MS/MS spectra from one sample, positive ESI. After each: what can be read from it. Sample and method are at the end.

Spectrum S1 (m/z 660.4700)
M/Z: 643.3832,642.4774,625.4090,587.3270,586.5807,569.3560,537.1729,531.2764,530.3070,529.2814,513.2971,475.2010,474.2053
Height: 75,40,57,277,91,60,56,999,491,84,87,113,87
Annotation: Tentative composition C39H64NO7+. What was isolated is the M+2 isotope of that ion. Retention 1311 s.

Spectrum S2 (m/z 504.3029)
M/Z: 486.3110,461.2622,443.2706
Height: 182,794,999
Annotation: The ion is C23H48NNaO7P+. A better scan would help confirm this. Much of the strong signal is not assigned to this ion. Retention 1316 s.

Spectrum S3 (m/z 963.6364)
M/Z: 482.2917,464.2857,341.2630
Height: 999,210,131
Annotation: The ion is C46H97N2O14P2+. A better scan would help confirm this. Retention 1319 s.

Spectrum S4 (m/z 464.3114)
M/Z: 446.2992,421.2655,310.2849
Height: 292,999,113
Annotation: The ion is C23H47NO6P+. A better scan would help confirm this. Much of the strong signal is not assigned to this ion. Retention 1322 s.

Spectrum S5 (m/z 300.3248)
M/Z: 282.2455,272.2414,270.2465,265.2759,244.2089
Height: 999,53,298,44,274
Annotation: The ion is C19H42NO+. A better scan would help confirm this. Much of the strong signal is not assigned to this ion. Retention 1327 s.

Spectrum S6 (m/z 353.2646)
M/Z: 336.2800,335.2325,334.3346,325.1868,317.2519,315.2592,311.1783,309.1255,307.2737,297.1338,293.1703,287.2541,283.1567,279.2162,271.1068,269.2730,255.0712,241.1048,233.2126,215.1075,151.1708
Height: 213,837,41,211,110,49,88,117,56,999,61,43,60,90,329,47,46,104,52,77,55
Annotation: Tentative composition C19H38NaO4+. Another ion of the same compound would help confirm this. Much of the strong signal is not assigned to this ion. Retention 1335 s.

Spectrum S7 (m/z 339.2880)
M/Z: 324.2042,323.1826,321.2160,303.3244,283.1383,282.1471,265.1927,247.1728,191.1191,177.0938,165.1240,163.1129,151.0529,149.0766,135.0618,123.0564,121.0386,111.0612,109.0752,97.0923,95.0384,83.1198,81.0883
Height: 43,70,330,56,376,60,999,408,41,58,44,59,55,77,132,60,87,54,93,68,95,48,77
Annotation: Tentative composition C21H39O3+. A better scan would help confirm this. Much of the strong signal is not assigned to this ion. Retention 1336 s.

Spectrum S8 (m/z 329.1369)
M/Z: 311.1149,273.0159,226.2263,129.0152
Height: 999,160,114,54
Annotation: Tentative composition C19H21O5+. A better scan would help confirm this. Much of the strong signal is not assigned to this ion. Retention 1351 s.

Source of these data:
Source: Homo sapiens
Instrument: LTQ Orbitrap Velos
Preparation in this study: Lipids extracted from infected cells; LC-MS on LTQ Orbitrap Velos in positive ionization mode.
Time: 60 h post-infection
Treatment: mock infection
Material: cells
Strain: 2B4
Dose: MOI 5
Method: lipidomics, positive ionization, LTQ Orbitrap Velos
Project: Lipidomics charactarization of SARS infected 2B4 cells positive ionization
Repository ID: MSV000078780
